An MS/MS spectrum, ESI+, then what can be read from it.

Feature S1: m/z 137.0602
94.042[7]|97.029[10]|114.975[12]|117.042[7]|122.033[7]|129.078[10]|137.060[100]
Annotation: Best ion formula, uncertain: C8H9O2+. Observed at 35 s.

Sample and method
Organism or sample type: Homo sapiens
Mass spectrometer: impact
Study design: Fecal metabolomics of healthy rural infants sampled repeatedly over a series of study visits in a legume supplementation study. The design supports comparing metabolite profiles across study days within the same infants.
This injection: time: day 18; extract: ethanol-water (9:1); clinical group: healthy; method: C18 reverse phase, ESI positive, Maxis Impact HD; material: feces
Project: Malawi Legume Study
Repository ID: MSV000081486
